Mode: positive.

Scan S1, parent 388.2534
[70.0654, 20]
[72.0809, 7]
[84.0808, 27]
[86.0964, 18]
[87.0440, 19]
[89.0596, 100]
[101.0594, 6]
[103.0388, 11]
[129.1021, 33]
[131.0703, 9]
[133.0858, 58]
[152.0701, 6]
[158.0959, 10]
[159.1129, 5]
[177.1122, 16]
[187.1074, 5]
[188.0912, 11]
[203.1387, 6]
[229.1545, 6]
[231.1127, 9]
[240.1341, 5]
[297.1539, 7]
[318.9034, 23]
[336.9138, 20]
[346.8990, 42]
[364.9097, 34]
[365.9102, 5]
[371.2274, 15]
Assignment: Ion formula probably C16H38NO9+. Estimated probability 0.75. Eluted at 1.7 min.
Peak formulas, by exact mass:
  371.2274 = C16H35O9+ (loss of NH3)
  188.0912 = C8H14NO4+
  177.1122 = C8H17O4+
  158.0959 = C11H12N+
  152.0701 = C8H10NO2+
  131.0703 = C6H11O3+
  103.0388 = C4H7O3+
  101.0594 = C5H9O2+
  89.0596 = C4H9O2+
  87.0440 = C4H7O2+

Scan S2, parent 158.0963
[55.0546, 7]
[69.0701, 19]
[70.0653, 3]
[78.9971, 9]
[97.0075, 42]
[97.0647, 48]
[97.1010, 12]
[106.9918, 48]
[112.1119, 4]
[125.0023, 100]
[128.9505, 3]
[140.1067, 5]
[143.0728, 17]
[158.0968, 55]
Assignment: Ion formula probably C11H12N+. A better scan would help confirm this. Some main peaks are unassigned, so the spectrum may be mixed. Eluted at 1.7 min.

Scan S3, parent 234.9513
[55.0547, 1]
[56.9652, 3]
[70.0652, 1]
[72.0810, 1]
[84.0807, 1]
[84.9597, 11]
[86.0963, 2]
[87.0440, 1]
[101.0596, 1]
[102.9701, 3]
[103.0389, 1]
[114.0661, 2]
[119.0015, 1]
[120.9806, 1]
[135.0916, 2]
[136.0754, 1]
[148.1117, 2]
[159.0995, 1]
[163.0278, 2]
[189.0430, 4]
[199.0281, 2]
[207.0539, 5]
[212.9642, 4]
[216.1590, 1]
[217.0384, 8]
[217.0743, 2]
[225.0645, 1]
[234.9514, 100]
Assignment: No confident match or formula. Eluted at 1.7 min.

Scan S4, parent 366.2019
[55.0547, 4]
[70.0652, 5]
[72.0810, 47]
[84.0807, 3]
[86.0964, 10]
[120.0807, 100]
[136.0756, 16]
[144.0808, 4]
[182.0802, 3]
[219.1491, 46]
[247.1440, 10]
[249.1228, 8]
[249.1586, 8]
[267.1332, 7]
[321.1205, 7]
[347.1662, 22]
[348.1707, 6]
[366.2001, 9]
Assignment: [M+H]+ of C18H27N3O5; a weak lead is Thr-Phe-Val, CC(C)C(NC(=O)C(Cc1ccccc1)NC(=O)C(N)C(C)O)C(=O)O or something close to it. Estimated probability 0.51. Eluted at 1.7 min.
Peak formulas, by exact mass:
  366.2001 = C18H28N3O5+ (precursor)
  267.1332 = C13H19N2O4+ (loss of C5H9NO)
  249.1586 = C14H21N2O2+
  249.1228 = C13H17N2O3+
  247.1440 = C14H19N2O2+
  219.1491 = C13H19N2O+
  136.0756 = C8H10NO+
  120.0807 = C8H10N+
  86.0964 = C5H12N+
  72.0810 = C4H10N+
  70.0652 = C4H8N+

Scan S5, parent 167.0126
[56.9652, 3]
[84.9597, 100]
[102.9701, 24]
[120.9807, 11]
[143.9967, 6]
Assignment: Reads as inorganic or metal-containing ion. Estimated probability 0.80. Eluted at 1.7 min.

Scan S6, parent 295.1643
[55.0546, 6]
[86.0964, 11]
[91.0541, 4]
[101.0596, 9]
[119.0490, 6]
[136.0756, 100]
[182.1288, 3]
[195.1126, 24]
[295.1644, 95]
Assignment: Likely H-Tyr-Leu-OH, CC(C)CC(NC(=O)C(N)Cc1ccc(O)cc1)C(=O)O or a close isomer (C15H22N2O4, [M+H]+). Likely class: Carboxylic acids and derivatives. Estimated probability 0.86. Eluted at 1.7 min.
Peak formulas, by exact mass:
  295.1644 = C15H23N2O4+ (precursor)
  195.1126 = C10H15N2O2+
  136.0756 = C8H10NO+
  119.0490 = C8H7O+
  101.0596 = C5H9O2+
  86.0964 = C5H12N+
  55.0546 = C4H7+
Ranked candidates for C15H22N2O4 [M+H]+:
  H-Tyr-Ile-OH, CCC(C)C(NC(=O)C(N)Cc1ccc(O)cc1)C(=O)O (15%)
  H-Tyr-Leu-OH, CC(C)CC(NC(=O)C(N)Cc1ccc(O)cc1)C(=O)O (9%)
  not listed (76%)

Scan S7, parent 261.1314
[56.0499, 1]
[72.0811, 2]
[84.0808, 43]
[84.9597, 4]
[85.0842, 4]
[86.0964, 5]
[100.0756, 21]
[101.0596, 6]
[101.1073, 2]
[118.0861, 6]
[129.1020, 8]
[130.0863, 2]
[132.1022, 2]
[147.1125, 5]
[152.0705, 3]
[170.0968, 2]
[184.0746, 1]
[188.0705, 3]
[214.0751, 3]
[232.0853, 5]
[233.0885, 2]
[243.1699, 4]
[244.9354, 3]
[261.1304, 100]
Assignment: Low-mass fragments fit 118.0861 C5H12NO2+, 86.0964 C5H12N+, 84.0808 C5H10N+. Eluted at 1.7 min.

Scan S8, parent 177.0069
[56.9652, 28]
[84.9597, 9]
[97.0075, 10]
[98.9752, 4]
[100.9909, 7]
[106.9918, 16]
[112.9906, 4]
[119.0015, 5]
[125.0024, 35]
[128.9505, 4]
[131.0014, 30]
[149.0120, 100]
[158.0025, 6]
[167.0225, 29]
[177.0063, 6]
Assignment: Reads as calcium adduct ion (CaC5H8NO2Na+). Estimated probability 0.93. Eluted at 1.7 min.

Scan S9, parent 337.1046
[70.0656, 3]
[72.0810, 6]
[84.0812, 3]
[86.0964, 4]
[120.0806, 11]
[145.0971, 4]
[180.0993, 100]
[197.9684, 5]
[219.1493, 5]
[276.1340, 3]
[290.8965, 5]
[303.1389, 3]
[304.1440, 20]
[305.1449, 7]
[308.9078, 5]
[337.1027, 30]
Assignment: Low-mass fragments fit 120.0806 C8H10N+, 72.0810 C4H10N+. Eluted at 1.7 min.

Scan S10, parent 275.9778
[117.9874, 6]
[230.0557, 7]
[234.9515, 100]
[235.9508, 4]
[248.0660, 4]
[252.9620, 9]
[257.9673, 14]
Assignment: Reads as inorganic or metal-containing ion. Estimated probability 0.80. Eluted at 1.7 min.

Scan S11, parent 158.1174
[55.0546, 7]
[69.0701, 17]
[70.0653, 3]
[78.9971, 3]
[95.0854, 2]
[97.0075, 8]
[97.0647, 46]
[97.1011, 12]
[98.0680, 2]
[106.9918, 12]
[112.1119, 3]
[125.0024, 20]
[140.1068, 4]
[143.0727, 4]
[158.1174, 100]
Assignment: Composition C8H16NO2+; not identified further. A better scan would help confirm this. Estimated probability 0.98. Eluted at 1.7 min.
Peak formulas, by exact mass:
  158.1174 = C8H16NO2+ (precursor)
  140.1068 = C8H14NO+ (loss of H2O)
  112.1119 = C7H14N+ (loss of CH2O2)
  97.1011 = C7H13+ (loss of CH3NO2)
  97.0647 = C6H9O+ (loss of C2H7NO)
  70.0653 = C4H8N+ (loss of C4H8O2)
  69.0701 = C5H9+ (loss of C3H7NO2)
  55.0546 = C4H7+

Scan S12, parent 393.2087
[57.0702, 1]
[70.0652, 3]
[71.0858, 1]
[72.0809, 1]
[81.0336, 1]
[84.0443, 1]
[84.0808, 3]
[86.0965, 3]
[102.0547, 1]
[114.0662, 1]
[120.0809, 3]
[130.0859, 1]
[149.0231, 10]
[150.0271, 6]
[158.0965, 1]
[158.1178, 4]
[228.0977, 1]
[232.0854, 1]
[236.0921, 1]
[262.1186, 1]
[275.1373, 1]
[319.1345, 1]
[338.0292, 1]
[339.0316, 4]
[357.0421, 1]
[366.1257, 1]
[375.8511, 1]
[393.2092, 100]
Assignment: Low-mass fragments fit 158.1178 C8H16NO2+, 158.0965 C11H12N+, 120.0809 C8H10N+, 102.0547 C4H8NO2+, 86.0965 C5H12N+, 84.0808 C5H10N+, 84.0443 C4H6NO+, 81.0336 C5H5O+, 72.0809 C4H10N+, 71.0858 C5H11+, 70.0652 C4H8N+, 57.0702 C4H9+. Eluted at 1.7 min.

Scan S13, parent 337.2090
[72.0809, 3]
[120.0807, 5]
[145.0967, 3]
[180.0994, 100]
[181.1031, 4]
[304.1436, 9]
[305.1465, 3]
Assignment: Ion formula probably C16H30N2NaO4+. Estimated probability 0.60. Eluted at 1.7 min.
Peak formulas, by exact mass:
  180.0994 = C8H15NNaO2+
  120.0807 = C8H10N+

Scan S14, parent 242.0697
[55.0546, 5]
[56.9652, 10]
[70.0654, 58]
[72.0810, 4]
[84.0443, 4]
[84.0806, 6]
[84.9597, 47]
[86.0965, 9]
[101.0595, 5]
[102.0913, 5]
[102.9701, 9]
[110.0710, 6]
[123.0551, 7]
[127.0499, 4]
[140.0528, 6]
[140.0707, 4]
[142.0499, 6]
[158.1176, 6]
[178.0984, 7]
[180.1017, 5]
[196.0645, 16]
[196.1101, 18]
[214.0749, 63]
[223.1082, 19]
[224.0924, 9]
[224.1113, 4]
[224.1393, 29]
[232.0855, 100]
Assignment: Precursor loses CO to 214.0749, CH2O2 to 196.0645. Low-mass fragments fit 110.0710 C5H8N3+, 86.0965 C5H12N+, 84.0806 C5H10N+, 70.0654 C4H8N+. Eluted at 1.7 min.

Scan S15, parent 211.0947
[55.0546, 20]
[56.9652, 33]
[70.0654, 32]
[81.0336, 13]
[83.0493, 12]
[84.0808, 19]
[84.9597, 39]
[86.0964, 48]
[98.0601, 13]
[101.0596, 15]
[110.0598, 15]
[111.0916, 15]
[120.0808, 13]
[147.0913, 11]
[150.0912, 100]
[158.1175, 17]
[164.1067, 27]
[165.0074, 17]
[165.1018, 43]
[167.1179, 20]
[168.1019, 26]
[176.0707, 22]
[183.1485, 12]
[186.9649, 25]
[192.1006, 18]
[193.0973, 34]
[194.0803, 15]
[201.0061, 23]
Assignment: Low-mass fragments fit 147.0913 C9H11N2+, 120.0808 C8H10N+, 83.0493 C5H7O+, 81.0336 C5H5O+, 70.0654 C4H8N+, 55.0546 C4H7+. Eluted at 1.8 min.

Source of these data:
Sample origin: Homo sapiens
Acquired on: Q Exactive
Study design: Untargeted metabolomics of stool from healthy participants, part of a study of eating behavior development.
Material: stool
Method: C18 RP-UHPLC, Q Exactive, positive mode
Clinical group: healthy
Extract: ethanol-water (9:1)
Dataset: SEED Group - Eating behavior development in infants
Keywords: Metabolomics
